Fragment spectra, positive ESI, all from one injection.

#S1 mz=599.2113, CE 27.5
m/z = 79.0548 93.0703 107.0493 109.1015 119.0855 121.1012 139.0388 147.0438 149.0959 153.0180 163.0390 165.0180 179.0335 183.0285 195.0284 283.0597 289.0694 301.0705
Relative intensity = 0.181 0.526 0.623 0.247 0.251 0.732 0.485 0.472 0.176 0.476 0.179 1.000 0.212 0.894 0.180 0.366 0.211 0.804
ann = [C6H7+] [C7H9+] [C7H7O+] [C8H13+] [C9H11+] [C9H13+] [C7H7O3+] [C9H7O2+] [C10H13O+] [C7H5O4+] [C9H7O3+] [C8H5O4+] [C9H7O4+] [C8H7O5+] [C9H7O5+] [C16H11O5+] - [C16H13O6+]
Annotation?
Ion formula probably C31H35O12+.

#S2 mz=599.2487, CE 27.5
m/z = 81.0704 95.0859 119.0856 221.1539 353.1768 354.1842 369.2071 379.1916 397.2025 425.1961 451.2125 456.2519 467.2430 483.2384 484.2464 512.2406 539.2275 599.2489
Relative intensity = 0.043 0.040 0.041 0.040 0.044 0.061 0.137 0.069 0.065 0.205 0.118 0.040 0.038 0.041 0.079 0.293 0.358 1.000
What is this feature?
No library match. Tentative formulas, best first: C32H39O11+ (score 0.78, explains 93%). Top candidate: [M+H]+ of C32H38O11. If C32H39O11+: fragment formulas: 539.2275 C30H35O9+, 483.2384 C28H35O7+, 467.2430 C28H35O6+, 451.2125 C27H31O6+, 425.1961 C25H29O6+, 397.2025 C24H29O5+, 379.1916 C24H27O4+, 369.2071 C23H29O4+, 221.1539 C14H21O2+, 119.0856 C9H11+, 95.0859 C7H11+, 81.0704 C6H9+. Losses from the precursor: C2H4O2 to 539.2275.

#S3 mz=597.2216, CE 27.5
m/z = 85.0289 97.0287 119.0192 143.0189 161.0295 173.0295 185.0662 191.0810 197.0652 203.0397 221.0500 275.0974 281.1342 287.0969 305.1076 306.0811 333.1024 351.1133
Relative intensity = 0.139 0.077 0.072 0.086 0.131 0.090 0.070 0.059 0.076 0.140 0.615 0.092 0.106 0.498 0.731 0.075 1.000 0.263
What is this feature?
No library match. Formula: undetermined. By mass alone: 97.0287 C5H5O2+, 85.0289 C4H5O2+.

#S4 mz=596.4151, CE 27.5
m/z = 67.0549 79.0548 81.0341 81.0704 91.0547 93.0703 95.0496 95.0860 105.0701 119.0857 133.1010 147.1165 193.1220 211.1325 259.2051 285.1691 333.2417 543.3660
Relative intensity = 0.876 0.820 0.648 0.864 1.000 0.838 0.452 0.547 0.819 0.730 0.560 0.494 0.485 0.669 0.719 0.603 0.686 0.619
ann = [C5H7+] [C6H7+] [C5H5O+] [C6H9+] [C7H7+] [C7H9+] [C6H7O+] [C7H11+] [C8H9+] [C9H11+] [C10H13+] [C11H15+] [C12H17O2+] [C12H19O3+] [C18H27O+] [C15H25O5+] [C21H33O3+] -
Best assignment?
Ion formula probably C33H58NO8+.

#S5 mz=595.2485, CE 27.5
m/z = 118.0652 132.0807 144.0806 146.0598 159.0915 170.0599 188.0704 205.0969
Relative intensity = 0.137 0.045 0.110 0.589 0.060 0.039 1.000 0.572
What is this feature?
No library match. Tentative formulas, best first: C28H39N2O12+ (score 0.25, explains 91%). By mass alone: 159.0915 C10H11N2+, 144.0806 C10H10N+, 118.0652 C8H8N+.

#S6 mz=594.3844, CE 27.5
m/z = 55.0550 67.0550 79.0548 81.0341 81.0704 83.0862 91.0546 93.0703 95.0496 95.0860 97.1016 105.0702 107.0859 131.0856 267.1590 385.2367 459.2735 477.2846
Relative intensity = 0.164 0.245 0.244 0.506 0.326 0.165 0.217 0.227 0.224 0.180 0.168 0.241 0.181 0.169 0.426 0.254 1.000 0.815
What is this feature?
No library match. Formula: undetermined. By mass alone: 131.0856 C10H11+, 107.0859 C8H11+, 105.0702 C8H9+, 97.1016 C7H13+, 95.0860 C7H11+, 95.0496 C6H7O+, 93.0703 C7H9+, 91.0546 C7H7+, 83.0862 C6H11+, 81.0704 C6H9+, 81.0341 C5H5O+, 79.0548 C6H7+.

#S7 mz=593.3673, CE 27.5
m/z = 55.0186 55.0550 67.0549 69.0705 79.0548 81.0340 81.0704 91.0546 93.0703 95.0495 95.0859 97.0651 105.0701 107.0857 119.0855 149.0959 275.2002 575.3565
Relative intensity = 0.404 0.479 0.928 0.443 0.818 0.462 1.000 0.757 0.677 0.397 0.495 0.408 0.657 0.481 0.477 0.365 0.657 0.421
ann = [C3H3O+] [C4H7+] [C5H7+] [C5H9+] [C6H7+] [C5H5O+] [C6H9+] [C7H7+] [C7H9+] [C6H7O+] [C7H11+] [C6H9O+] [C8H9+] [C8H11+] [C9H11+] [C10H13O+] [C18H27O2+] [C33H51O8+ (loss of H2O)]
What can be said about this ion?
Ion formula probably C33H53O9+.

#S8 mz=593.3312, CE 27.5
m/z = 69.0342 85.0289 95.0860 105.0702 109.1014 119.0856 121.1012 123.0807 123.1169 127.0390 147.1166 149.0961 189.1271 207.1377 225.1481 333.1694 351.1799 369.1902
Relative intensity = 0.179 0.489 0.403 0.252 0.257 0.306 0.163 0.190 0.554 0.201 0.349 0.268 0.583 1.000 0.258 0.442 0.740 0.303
ann = [C4H5O+] [C4H5O2+] [C7H11+] [C8H9+] [C8H13+] [C9H11+] [C9H13+] [C8H11O+] [C9H15+] [C6H7O3+] [C11H15+] [C10H13O+] [C13H17O+] [C13H19O2+] [C13H21O3+] [C19H25O5+] [C19H27O6+] [C19H29O7+]
What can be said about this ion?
Ion formula probably C32H49O10+.

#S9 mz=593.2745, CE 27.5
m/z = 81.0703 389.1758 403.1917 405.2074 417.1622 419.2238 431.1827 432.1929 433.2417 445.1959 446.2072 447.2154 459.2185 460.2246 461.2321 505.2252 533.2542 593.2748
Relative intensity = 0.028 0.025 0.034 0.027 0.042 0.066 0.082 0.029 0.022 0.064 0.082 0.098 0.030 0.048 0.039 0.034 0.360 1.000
ann = [C6H9+] - - - - [C28H27N4+] [C25H25N3O4+•] [C25H26N3O4+] - - [C26H28N3O4+] - - - - - [C33H33N4O3+ (loss of C2H4O2)] [precursor]
What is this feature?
Ion formula probably C35H37N4O5+. Likely class: Tetrapyrroles and derivatives.

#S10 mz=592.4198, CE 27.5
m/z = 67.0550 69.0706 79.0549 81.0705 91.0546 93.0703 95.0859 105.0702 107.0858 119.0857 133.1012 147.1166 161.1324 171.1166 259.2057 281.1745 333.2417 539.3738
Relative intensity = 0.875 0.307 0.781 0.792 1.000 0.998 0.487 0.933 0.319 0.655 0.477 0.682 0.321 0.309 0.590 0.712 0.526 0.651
ann = [C5H7+] [C5H9+] [C6H7+] [C6H9+] [C7H7+] [C7H9+] [C7H11+] [C8H9+] [C8H11+] [C9H11+] [C10H13+] [C11H15+] [C12H17+] [C13H15+] [C18H27O+] [C16H25O4+] [C21H33O3+] [C34H51O5+ (loss of 2 H2O + NH3)]
What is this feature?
Ion formula probably C34H58NO7+.

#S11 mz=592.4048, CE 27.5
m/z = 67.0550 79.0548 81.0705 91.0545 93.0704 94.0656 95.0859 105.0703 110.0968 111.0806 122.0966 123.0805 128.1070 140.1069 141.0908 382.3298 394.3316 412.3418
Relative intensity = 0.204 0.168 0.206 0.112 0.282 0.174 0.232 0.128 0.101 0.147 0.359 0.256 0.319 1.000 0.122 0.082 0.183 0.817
ann = [C5H7+] [C6H7+] [C6H9+] [C7H7+] [C7H9+] [C6H8N+] [C7H11+] [C8H9+] [C7H12N+] [C7H11O+] [C8H12N+] [C8H11O+] [C7H14NO+] [C8H14NO+] [C8H13O2+] - [C24H44NO3+] [C24H46NO4+]
What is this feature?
Likely the lipid HexCer 24:1;O4 (C30H57NO10, [M+H]+).

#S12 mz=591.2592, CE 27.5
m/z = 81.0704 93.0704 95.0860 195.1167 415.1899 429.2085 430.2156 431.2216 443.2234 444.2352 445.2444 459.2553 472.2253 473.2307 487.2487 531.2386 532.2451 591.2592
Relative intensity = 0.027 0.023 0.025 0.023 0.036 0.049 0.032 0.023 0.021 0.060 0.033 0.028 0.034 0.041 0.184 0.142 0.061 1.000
ann = [C6H9+] [C7H9+] [C7H11+] [C15H15+] [C27H27O4+] [C29H25N4+] - [C28H31O4+] - - - [C31H31N4+] - [C28H31N3O4+•] - [C33H31N4O3+ (loss of C2H4O2)] - [precursor]
Which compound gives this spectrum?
Ion formula probably C35H35N4O5+.
Possible structures for C35H34N4O5 [M+H]+ (probability): C=CC1=C(C)C2=NC1=CC1=NC(=Cc3[nH]c(c(=C(O)CC(=O)OC)c3C)=CC3=NC(=C2)C(C)=C3CCC(=O)O)C(C=C)=C1C (0.07); C=Cc1c(C)c2cc3nc(c4c5nc(cc6[nH]c(cc1[nH]2)c(C)c6CC)C(C)=C5C(=O)OC(=O)C4)C1(CC1CC(=O)O)C3C (0.05); not listed (0.88)

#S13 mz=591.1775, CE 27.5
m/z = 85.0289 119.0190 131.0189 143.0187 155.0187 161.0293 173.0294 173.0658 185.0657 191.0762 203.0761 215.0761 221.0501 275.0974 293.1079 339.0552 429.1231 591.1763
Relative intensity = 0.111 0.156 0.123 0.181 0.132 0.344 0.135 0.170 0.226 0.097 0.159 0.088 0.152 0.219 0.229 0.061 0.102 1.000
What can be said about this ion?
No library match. Formula: undetermined. By mass alone: 85.0289 C4H5O2+.

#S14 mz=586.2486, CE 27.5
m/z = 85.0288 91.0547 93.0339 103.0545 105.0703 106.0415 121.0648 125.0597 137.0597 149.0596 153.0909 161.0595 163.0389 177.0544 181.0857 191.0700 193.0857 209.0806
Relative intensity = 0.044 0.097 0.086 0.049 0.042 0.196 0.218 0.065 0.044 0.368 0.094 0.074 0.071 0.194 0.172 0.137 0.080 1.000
ann = [C4H5O2+] [C7H7+] [C6H5O+] [C8H7+] [C8H9+] [C7H6O+•] [C8H9O+] [C7H9O2+] [C8H9O2+] [C9H9O2+] [C9H13O2+] [C10H9O2+] [C9H7O3+] [C10H9O3+] [C10H13O3+] [C11H11O3+] [C11H13O3+] [C11H13O4+]
Identity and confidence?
Tentatively Citrusin B, COc1cc(C(O)C(CO)Oc2c(OC)cc(C=CCO)cc2OC)ccc1OC1OC(CO)C(O)C(O)C1O or a related isomer (C27H36O13, [M+NH4]+).
Possible structures for C27H36O13 [M+NH4]+ (probability): Citrusin B, COc1cc(C(O)C(CO)Oc2c(OC)cc(C=CCO)cc2OC)ccc1OC1OC(CO)C(O)C(O)C1O (0.30); Guaiacylglycerol beta-sinapyl ether 7-O-glucoside, COc1cc(C(OC2OC(CO)C(O)C(O)C2O)C(CO)Oc2c(OC)cc(C=CCO)cc2OC)ccc1O (0.11); COc1cc(C(O)C(CO)Oc2c(OC)cc(C=CCOC3OC(CO)C(O)C(O)C3O)cc2OC)ccc1O (0.03); not listed (0.56)

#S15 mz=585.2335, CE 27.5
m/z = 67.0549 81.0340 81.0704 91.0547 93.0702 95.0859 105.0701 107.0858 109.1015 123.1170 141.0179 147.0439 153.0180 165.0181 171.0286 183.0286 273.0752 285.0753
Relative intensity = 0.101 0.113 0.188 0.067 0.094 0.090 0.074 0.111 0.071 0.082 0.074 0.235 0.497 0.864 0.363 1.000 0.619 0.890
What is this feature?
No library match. Tentative formulas, best first: C31H37O11+ (score 0.38, explains 100%). By mass alone: 123.1170 C9H15+, 109.1015 C8H13+, 107.0858 C8H11+, 105.0701 C8H9+, 95.0859 C7H11+, 93.0702 C7H9+, 91.0547 C7H7+, 81.0704 C6H9+, 81.0340 C5H5O+, 67.0549 C5H7+.

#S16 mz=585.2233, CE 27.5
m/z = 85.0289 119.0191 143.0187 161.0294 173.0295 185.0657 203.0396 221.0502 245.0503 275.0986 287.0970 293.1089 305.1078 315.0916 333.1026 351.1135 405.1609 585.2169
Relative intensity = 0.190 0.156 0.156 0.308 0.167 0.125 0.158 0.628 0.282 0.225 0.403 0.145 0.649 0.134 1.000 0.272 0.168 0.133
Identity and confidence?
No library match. Formula: undetermined. Losses from the precursor: C6H12O6 to 405.1609. By mass alone: 85.0289 C4H5O2+.

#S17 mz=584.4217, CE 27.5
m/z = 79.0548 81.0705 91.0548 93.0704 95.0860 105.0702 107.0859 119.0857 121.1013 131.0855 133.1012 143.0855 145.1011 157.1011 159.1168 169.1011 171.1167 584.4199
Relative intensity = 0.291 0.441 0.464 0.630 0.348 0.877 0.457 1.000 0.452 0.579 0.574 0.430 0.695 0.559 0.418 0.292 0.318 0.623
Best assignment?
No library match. Tentative formulas, best first: C36H59NO3P+ (score 0.11, explains 96%). By mass alone: 171.1167 C13H15+, 169.1011 C13H13+, 159.1168 C12H15+, 157.1011 C12H13+, 145.1011 C11H13+, 143.0855 C11H11+, 133.1012 C10H13+, 131.0855 C10H11+, 121.1013 C9H13+, 119.0857 C9H11+, 107.0859 C8H11+, 105.0702 C8H9+, 95.0860 C7H11+, 93.0704 C7H9+, 91.0548 C7H7+, 81.0705 C6H9+, 79.0548 C6H7+.

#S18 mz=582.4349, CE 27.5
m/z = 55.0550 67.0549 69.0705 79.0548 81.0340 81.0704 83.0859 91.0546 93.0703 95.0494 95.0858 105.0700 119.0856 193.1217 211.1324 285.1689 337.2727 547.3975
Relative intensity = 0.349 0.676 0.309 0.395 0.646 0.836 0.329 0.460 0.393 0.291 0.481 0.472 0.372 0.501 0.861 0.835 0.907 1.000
ann = [C4H7+] [C5H7+] [C5H9+] [C6H7+] [C5H5O+] [C6H9+] [C6H11+] [C7H7+] [C7H9+] [C6H7O+] [C7H11+] [C8H9+] [C9H11+] [C12H17O2+] [C12H19O3+] [C15H25O5+] [C21H37O3+] -
Which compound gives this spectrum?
Ion formula C33H60NO7+; adduct and structure open.

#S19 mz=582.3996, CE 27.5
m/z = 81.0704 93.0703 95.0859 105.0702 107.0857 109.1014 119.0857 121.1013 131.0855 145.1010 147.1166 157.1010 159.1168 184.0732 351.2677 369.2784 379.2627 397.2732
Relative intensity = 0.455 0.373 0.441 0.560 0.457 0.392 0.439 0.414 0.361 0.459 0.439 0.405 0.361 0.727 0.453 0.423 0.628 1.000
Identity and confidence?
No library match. Formula: undetermined. By mass alone: 159.1168 C12H15+, 157.1010 C12H13+, 147.1166 C11H15+, 145.1010 C11H13+, 131.0855 C10H11+, 121.1013 C9H13+, 119.0857 C9H11+, 109.1014 C8H13+, 107.0857 C8H11+, 105.0702 C8H9+, 95.0859 C7H11+, 93.0703 C7H9+, 81.0704 C6H9+.

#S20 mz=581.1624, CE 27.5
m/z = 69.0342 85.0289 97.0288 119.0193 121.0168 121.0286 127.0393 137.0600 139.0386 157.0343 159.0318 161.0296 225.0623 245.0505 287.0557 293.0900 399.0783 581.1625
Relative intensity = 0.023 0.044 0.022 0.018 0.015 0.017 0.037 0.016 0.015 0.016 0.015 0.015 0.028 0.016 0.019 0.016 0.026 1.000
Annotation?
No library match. Formula: undetermined. By mass alone: 137.0600 C8H9O2+, 127.0393 C6H7O3+, 97.0288 C5H5O2+, 85.0289 C4H5O2+, 69.0342 C4H5O+.

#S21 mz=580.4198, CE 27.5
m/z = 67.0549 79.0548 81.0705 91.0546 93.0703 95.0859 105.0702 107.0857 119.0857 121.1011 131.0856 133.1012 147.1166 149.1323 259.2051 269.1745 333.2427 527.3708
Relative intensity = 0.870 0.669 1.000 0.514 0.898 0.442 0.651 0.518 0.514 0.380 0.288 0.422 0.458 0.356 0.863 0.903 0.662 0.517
ann = [C5H7+] [C6H7+] [C6H9+] [C7H7+] [C7H9+] [C7H11+] [C8H9+] [C8H11+] [C9H11+] [C9H13+] [C10H11+] [C10H13+] [C11H15+] [C11H17+] [C18H27O+] [C15H25O4+] [C21H33O3+] -
Identity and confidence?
Ion formula probably C33H58NO7+.

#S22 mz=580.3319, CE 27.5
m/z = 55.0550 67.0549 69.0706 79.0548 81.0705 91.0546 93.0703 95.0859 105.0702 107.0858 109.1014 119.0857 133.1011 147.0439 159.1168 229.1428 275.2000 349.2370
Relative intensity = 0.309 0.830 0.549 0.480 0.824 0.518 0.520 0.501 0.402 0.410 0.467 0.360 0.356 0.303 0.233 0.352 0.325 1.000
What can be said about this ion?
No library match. Formula: undetermined. By mass alone: 159.1168 C12H15+, 133.1011 C10H13+, 119.0857 C9H11+, 109.1014 C8H13+, 107.0858 C8H11+, 105.0702 C8H9+, 95.0859 C7H11+, 93.0703 C7H9+, 91.0546 C7H7+, 81.0705 C6H9+, 79.0548 C6H7+, 69.0706 C5H9+.

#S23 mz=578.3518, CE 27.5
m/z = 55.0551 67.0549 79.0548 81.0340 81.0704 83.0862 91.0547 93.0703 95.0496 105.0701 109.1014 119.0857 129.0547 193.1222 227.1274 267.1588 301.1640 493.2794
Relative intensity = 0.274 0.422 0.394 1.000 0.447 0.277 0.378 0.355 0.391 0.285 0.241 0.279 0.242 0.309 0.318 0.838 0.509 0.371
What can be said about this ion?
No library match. Tentative formulas, best first: C28H52NO11+ (score 0.42, explains 90%). By mass alone: 129.0547 C6H9O3+, 119.0857 C9H11+, 109.1014 C8H13+, 105.0701 C8H9+, 95.0496 C6H7O+, 93.0703 C7H9+, 91.0547 C7H7+, 83.0862 C6H11+, 81.0704 C6H9+, 81.0340 C5H5O+, 79.0548 C6H7+.

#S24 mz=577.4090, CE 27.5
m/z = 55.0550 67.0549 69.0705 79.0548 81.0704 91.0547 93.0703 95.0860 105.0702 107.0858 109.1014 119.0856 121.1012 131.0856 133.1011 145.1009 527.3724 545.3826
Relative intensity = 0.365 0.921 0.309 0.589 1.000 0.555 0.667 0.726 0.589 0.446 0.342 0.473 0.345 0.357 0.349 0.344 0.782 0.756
ann = [C4H7+] [C5H7+] [C5H9+] [C6H7+] [C6H9+] [C7H7+] [C7H9+] [C7H11+] [C8H9+] [C8H11+] [C8H13+] [C9H11+] [C9H13+] [C10H11+] [C10H13+] [C11H13+] [C33H51O5+ (loss of CH6O2)] [C33H53O6+ (loss of CH4O)]
Which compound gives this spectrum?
C34H57O7+; most likely C34H56O7 as [M+H]+. No structure assigned.

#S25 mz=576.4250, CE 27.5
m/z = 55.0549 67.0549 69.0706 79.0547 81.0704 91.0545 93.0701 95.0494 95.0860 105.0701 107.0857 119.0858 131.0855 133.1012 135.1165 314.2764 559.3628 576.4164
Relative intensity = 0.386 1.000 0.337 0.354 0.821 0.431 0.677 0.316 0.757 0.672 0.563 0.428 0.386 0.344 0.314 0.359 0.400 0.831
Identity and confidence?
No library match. Formula: undetermined. By mass alone: 135.1165 C10H15+, 133.1012 C10H13+, 131.0855 C10H11+, 119.0858 C9H11+, 107.0857 C8H11+, 105.0701 C8H9+, 95.0860 C7H11+, 95.0494 C6H7O+, 93.0701 C7H9+, 91.0545 C7H7+, 81.0704 C6H9+, 79.0547 C6H7+, 69.0706 C5H9+.
